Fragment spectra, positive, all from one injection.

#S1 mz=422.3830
[405.356, 100] = C23H49O5+ loss of NH3
[406.357, 26]
[361.327, 23]
[195.122, 13] = C8H19O5+
[151.097, 11] = C6H15O4+
[362.328, 9] = C20H44NO4+ loss of C3H8O
[133.081, 5]
[422.381, 4] = C23H52NO5+ precursor
[89.058, 4]
[299.294, 4]
[123.041, 4]
[177.111, 3]
[204.105, 3]
[307.236, 3]
-> Tentative composition C23H52NO5+. This scan alone may not settle the call. (p = 0.73). RT 465 s.
Candidates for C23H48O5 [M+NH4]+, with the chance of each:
24% 2-[2-[2-(2-pentadecoxyethoxy)ethoxy]ethoxy]ethanol, CCCCCCCCCCCCCCCOCCOCCOCCOCCO
76% something else

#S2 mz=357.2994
[265.252, 100] = C18H33O+ loss of C3H8O3
[339.286, 40]
[357.302, 33] = C21H41O4+ precursor
[247.243, 26] = C18H31+
[266.256, 25]
[121.102, 20] = C9H13+
[135.119, 18]
[118.084, 9]
[111.121, 8]
[97.064, 8] = C6H9O+
[151.147, 7] = C11H19+
[340.283, 7]
[183.169, 7]
[267.255, 7]
-> Ion C21H41O4+, likely [M+H]+ of C21H40O4; structure open. This scan alone may not settle the call. (p = 0.83). RT 443 s.

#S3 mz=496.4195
[479.392, 100] = C26H55O7+ loss of NH3
[496.418, 41] = C26H58NO7+ precursor
[283.176, 33] = C12H27O7+
[480.395, 22]
[177.113, 17]
[481.406, 10]
[133.086, 10]
[435.362, 9]
[284.174, 9]
[241.251, 6] = C16H33O+
[195.127, 6]
[250.190, 5]
[221.134, 5]
[351.195, 5]
-> [M+NH4]+ of C26H54O7; a weak lead is 3,6,9,12,15,18-Hexaoxadotriacontan-1-ol, CCCCCCCCCCCCCCOCCOCCOCCOCCOCCOCCO or something close to it. (p = 0.64). RT 442 s.
Candidates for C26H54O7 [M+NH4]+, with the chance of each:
64% 3,6,9,12,15,18-Hexaoxadotriacontan-1-ol, CCCCCCCCCCCCCCOCCOCCOCCOCCOCCOCCO
36% something else

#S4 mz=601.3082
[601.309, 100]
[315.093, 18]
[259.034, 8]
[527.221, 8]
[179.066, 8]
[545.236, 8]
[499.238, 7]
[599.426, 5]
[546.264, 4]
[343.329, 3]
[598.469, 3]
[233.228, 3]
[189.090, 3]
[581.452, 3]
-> Composition C28H51NaO10P+; not identified further. This scan alone may not settle the call. RT 450 s.

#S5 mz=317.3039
[107.070, 100] = C4H11O3+
[89.062, 15]
[150.142, 14]
[126.135, 12]
[83.086, 12] = C6H11+
[175.111, 12]
[243.192, 11]
[99.116, 10] = C7H15+
[113.126, 10]
[142.171, 9]
[159.102, 7]
[212.245, 7]
[260.088, 7]
[141.163, 6] = C10H21+
-> Tentative composition C19H41O3+. This scan alone may not settle the call. (p = 0.71). RT 466 s.

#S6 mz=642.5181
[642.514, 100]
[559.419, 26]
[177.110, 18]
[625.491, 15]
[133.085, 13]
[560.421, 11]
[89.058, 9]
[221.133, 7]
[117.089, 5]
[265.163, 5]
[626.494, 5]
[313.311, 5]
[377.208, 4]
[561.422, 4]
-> Composition C33H72NO10+; not identified further. This scan alone may not settle the call. RT 456 s.

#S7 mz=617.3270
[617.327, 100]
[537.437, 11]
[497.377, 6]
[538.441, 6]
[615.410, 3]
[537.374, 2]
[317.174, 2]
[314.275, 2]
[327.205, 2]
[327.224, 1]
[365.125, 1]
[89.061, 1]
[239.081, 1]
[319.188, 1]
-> Low-mass fragments fit 89.061 C4H9O2+. RT 450 s.

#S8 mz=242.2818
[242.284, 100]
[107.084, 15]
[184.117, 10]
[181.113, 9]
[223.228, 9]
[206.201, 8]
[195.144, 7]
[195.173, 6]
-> Tentative composition C16H36N+. This scan alone may not settle the call. RT 452 s.

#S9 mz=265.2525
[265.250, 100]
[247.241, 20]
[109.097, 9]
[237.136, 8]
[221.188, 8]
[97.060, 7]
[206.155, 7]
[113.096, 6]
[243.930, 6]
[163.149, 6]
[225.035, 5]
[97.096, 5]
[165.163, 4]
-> Tentative composition C18H33O+. RT 466 s.

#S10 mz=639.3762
[559.419, 100] = C29H60NaO8+ loss of SO3
[560.423, 46]
[561.425, 10]
[582.251, 6]
[362.210, 4]
[305.240, 4]
[637.292, 4]
[239.142, 4]
[504.320, 3]
[165.160, 3]
[233.154, 3]
[455.370, 3]
[241.137, 3]
[375.279, 3]
-> Tentative composition C29H60NaO11S+. (p = 0.72). RT 452 s.
Candidates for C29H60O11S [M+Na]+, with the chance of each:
14% CCCCCCCCCCCCCCCOCCOCCOCCOCCOCCOCCOCCOS(=O)(=O)O (in silico)
3% CCCCCCCCCCCCCCCCOCCOCCOCCOCCOCCOCC(O)COS(=O)(=O)O (in silico)
83% something else

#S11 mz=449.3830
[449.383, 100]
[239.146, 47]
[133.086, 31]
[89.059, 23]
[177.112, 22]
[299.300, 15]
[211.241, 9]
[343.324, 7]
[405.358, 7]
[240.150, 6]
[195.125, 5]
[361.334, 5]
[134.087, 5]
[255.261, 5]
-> Composition C25H53O6+; not identified further. This scan alone may not settle the call. RT 462 s.

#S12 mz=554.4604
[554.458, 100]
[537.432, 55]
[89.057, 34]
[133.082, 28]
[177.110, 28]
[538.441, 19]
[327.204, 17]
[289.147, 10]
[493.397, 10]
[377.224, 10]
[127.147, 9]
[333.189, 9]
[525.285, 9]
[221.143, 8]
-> Composition C29H64NO8+; not identified further. This ion alone may not settle the call. RT 462 s.

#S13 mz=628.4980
[628.495, 100] = C32H70NO10+ precursor
[611.470, 30] = C32H67O10+ loss of NH3
[133.084, 12]
[177.115, 7]
[415.251, 7] = C18H39O10+
[329.301, 5]
[89.057, 5]
[567.445, 4] = C30H63O9+ loss of C2H7NO
[435.365, 3] = C24H51O6+
[107.066, 3]
[568.431, 3]
[327.191, 3]
[283.172, 3]
[612.485, 3]
-> Tentative composition C32H70NO10+. This scan alone may not settle the call. (p = 0.74). RT 438 s.

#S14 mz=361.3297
[151.095, 100] = C6H15O4+
[89.060, 49]
[361.331, 35] = C21H45O4+ precursor
[133.082, 15]
[299.296, 9] = C19H39O2+ loss of C2H6O2
[149.090, 6]
[149.102, 6]
[132.073, 6]
[90.058, 5]
[268.298, 5]
[342.311, 5]
[359.263, 4]
[139.147, 4] = C10H19+
[127.139, 4]
-> [M+H]+ of C21H44O4; a weak lead is 2-[2-(2-pentadecoxyethoxy)ethoxy]ethanol, CCCCCCCCCCCCCCCOCCOCCOCCO or something close to it. (p = 0.64). RT 465 s.
Candidates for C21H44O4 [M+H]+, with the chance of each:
64% 2-[2-(2-pentadecoxyethoxy)ethoxy]ethanol, CCCCCCCCCCCCCCCOCCOCCOCCO
36% something else

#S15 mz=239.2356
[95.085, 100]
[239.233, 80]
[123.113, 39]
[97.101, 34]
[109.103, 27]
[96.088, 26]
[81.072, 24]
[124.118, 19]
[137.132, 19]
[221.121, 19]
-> Low-mass fragments fit 97.101 C7H13+, 95.085 C7H11+. RT 459 s.

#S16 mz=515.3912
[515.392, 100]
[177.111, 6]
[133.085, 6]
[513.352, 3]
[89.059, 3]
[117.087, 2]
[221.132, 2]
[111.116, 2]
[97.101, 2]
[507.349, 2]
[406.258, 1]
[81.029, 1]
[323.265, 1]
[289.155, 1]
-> Tentative composition C27H56NaO7+. This ion alone may not settle the call. RT 465 s.

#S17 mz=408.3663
[391.340, 100] = C22H47O5+ loss of NH3
[195.120, 27]
[392.346, 17]
[347.314, 16] = C20H43O4+ loss of C2H7NO
[89.058, 10]
[393.343, 9]
[151.096, 9] = C6H15O4+
[133.086, 7]
[107.070, 5] = C4H11O3+
[97.101, 5] = C7H13+
[177.108, 4]
[125.134, 4]
[149.125, 4]
[377.235, 3]
-> Tentative composition C22H50NO5+. This ion alone may not settle the call. (p = 0.71). RT 445 s.

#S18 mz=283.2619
[265.252, 100] = C18H33O+ loss of H2O
[247.240, 53] = C18H31+ loss of 2 H2O
[283.262, 45] = C18H35O2+ precursor
[163.150, 24]
[266.254, 20]
[97.102, 19]
[213.183, 18] = C13H25O2+ loss of C5H10
[209.185, 16]
[95.085, 15] = C7H11+
[115.078, 15]
[191.175, 14]
[157.126, 13]
[129.091, 13] = C7H13O2+
[93.070, 12] = C7H9+
-> Composition C18H35O2+; not identified further. This scan alone may not settle the call. (p = 0.98). RT 465 s.
Candidates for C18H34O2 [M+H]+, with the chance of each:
6% 5-tetradecyloxolan-2-one, CCCCCCCCCCCCCCC1CCC(=O)O1
4% 13-hexyl-oxacyclotridecan-2-one, CCCCCCC1CCCCCCCCCCC(=O)O1
90% something else

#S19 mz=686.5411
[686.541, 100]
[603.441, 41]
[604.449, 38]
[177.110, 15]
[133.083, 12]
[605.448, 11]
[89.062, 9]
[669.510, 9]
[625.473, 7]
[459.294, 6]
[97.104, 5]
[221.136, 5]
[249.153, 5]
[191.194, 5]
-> Tentative composition C35H76NO11+. RT 457 s.

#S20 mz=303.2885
[107.070, 100] = C4H11O3+
[89.058, 27]
[303.286, 18] = C18H39O3+ precursor
[127.145, 13]
[245.227, 10]
[110.109, 9]
[81.076, 9]
[111.113, 9]
[109.073, 8]
[244.135, 8]
[268.167, 6]
[262.071, 6]
[197.217, 6]
-> Ion C18H39O3+, likely [M+H]+ of C18H38O3; structure open. (p = 0.81). RT 448 s.
Candidates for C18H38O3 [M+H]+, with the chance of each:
48% 2-(2-tetradecoxyethoxy)ethanol, CCCCCCCCCCCCCCOCCOCCO
52% something else

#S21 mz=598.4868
[598.489, 100] = C31H68NO9+ precursor
[581.461, 24] = C31H65O9+ loss of NH3
[133.085, 13]
[177.111, 10]
[537.429, 8]
[333.191, 7]
[582.468, 7]
[595.408, 6]
[117.090, 6] = C6H13O2+
[313.308, 5] = C20H41O2+
[85.098, 4]
[377.217, 4]
[595.347, 4]
[458.320, 4]
-> Ion C31H68NO9+, likely [M+NH4]+ of C31H64O9; structure open. This scan alone may not settle the call. (p = 0.70). RT 460 s.
Candidates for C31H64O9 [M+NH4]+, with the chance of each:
24% CCCCCCCCCCCCCCCOCCOCCOCCOCCOCCOCCOCCOCCO
76% something else

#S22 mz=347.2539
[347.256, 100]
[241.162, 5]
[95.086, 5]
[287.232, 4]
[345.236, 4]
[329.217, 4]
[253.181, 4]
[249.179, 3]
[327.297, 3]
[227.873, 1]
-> Composition C20H36NaO3+; not identified further. This ion alone may not settle the call. RT 453 s.

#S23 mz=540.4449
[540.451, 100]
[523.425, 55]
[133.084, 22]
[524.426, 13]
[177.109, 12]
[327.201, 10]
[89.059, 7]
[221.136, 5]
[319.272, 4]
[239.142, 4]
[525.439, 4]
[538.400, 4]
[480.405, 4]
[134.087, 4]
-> Tentative composition C28H62NO8+. RT 440 s.

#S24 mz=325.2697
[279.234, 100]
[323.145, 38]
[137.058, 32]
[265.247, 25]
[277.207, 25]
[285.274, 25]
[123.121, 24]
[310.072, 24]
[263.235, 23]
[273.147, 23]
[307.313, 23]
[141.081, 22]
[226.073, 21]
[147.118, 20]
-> Tentative composition C18H38NaO3+. This ion alone may not settle the call. Some main peaks are unassigned, so the spectrum may be mixed. RT 450 s.

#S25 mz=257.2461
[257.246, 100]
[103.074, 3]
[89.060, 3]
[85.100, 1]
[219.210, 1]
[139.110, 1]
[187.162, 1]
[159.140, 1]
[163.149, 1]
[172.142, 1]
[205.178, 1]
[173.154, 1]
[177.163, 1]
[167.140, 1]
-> Ion C16H33O2+, likely [M+H]+ of C16H32O2; structure open. RT 457 s.

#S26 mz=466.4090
[449.383, 100] = C25H53O6+ loss of NH3
[239.146, 36]
[466.405, 28] = C25H56NO6+ precursor
[450.382, 22]
[405.357, 12] = C23H49O5+ loss of C2H7NO
[133.085, 12]
[177.115, 9]
[299.287, 7]
[89.060, 6]
[406.364, 5]
[195.121, 5] = C8H19O5+
[113.134, 4]
[159.113, 3]
[307.246, 3]
-> [M+NH4]+ of C25H52O6; a weak lead is CCCCCCCCCCCCCCCOCCOCCOCCOCCOCCO or something close to it. Likely class: Organooxygen compounds. (p = 0.56). RT 462 s.
Candidates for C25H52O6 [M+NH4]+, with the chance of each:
56% CCCCCCCCCCCCCCCOCCOCCOCCOCCOCCO
44% something else

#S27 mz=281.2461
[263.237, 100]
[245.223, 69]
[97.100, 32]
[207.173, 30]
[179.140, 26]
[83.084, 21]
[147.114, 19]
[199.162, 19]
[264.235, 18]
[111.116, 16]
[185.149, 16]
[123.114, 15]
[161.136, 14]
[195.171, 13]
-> Composition C18H33O2+; not identified further. This scan alone may not settle the call. RT 441 s.

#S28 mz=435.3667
[435.366, 100] = C24H51O6+ precursor
[239.148, 63] = C10H23O6+
[133.086, 39]
[177.110, 16]
[240.150, 12]
[89.058, 11]
[195.117, 9]
[329.299, 8]
[134.088, 5]
[285.281, 4]
[197.229, 4]
[286.282, 4]
[117.094, 3]
[221.139, 3]
-> Ion C24H51O6+, likely [M+H]+ of C24H50O6; structure open. This scan alone may not settle the call. (p = 0.90). RT 443 s.
Candidates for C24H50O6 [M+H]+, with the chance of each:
31% CCCCCCCCCCCCCCOCCOCCOCCOCCOCCO
11% CCCCCCCCOCCOCCOCCOCCOCCOCCCCCC
4% CCCCCCCOCCOCCOCCOCCOCCOCCCCCCC
54% something else

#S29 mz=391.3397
[391.340, 100] = C22H47O5+ precursor
[195.122, 70] = C8H19O5+
[133.085, 18]
[177.110, 16]
[89.058, 15]
[285.275, 10]
[107.073, 6]
[196.126, 6]
[134.086, 5]
[151.094, 4]
[347.318, 4] = C20H43O4+ loss of C2H4O
[111.113, 3]
[329.296, 3]
[197.225, 2]
-> Ion C22H47O5+, likely [M+H]+ of C22H46O5; structure open. This scan alone may not settle the call. (p = 0.89). RT 443 s.
Candidates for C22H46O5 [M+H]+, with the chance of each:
47% 2-[2-[2-(2-tetradecoxyethoxy)ethoxy]ethoxy]ethanol, CCCCCCCCCCCCCCOCCOCCOCCOCCO
53% something else

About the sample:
Source: Homo sapiens
Mass spectrometer: maXis
Preparation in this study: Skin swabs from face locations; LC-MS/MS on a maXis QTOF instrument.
Treatment: Colgate facial cleanser
Material: facial skin swab
Time: day 1, 4 hours after first use
Study: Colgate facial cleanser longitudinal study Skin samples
